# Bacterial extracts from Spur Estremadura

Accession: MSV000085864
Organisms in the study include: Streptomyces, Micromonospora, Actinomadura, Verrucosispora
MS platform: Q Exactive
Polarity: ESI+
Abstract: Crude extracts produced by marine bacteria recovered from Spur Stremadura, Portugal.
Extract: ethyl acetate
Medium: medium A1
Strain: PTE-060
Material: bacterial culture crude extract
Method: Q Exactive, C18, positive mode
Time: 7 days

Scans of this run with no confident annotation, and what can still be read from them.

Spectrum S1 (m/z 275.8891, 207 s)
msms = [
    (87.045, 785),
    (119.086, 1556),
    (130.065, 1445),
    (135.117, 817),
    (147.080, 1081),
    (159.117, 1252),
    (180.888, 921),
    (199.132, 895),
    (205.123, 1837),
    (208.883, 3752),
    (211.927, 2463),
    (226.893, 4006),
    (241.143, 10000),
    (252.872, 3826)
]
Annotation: Reads as inorganic or metal-containing ion. A better scan would help confirm this.

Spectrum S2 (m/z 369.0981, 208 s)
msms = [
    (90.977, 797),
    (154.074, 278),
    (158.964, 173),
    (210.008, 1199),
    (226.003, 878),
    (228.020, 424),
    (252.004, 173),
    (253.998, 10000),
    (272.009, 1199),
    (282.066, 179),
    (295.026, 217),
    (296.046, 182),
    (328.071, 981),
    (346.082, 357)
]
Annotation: Formula: undetermined. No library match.

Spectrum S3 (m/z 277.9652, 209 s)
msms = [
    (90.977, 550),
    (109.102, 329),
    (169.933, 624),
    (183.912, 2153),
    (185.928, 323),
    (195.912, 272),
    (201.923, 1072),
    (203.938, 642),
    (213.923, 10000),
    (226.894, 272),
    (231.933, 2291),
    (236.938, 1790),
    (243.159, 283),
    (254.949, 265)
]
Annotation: Reads as inorganic or metal-containing ion.

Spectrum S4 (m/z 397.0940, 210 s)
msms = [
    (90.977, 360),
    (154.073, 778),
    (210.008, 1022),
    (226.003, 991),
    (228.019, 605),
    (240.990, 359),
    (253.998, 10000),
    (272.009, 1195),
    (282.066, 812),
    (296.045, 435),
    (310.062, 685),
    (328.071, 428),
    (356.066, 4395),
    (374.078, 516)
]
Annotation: Likely iron adduct ion: FeC17H25O7+.

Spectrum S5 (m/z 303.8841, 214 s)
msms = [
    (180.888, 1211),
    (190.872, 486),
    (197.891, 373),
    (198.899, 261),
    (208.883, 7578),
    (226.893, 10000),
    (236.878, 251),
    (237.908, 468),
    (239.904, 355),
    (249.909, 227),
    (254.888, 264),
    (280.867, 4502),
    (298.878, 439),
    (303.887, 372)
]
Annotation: Reads as inorganic or metal-containing ion.

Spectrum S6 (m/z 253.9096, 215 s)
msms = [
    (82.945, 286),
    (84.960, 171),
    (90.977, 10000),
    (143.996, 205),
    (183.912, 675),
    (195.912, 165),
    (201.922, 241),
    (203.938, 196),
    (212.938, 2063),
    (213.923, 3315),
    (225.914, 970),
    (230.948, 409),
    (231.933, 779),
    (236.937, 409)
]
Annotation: Reads as inorganic or metal-containing ion.

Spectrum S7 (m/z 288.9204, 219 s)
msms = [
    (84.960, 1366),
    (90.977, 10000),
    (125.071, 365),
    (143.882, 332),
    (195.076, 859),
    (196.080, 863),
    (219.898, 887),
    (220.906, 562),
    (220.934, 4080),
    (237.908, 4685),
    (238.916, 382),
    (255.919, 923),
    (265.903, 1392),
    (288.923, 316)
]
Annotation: Reads as inorganic or metal-containing ion.

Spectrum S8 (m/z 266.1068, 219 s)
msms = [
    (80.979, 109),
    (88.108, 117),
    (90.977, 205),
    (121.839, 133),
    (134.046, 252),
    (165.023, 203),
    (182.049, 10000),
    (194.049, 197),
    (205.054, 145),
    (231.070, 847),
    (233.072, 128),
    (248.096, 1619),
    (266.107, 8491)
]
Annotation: Likely CSc1nc(NCC=C(C)CO)c2[nH]cnc2n1 (C11H15N5OS, [M+H]+). Likely class: Imidazopyrimidines.
Peak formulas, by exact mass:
266.107 C11H16N5OS+ precursor
248.096 C11H14N5S+ (H2O lost)
231.070 C11H11N4S+ (H2O + NH3 lost)
182.049 C6H8N5S+ (*Nc1nc(SC)nc2nc[nH]c12)
Ranked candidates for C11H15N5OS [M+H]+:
CSc1nc(NCC=C(C)CO)c2[nH]cnc2n1: 0.80
none of these: 0.20
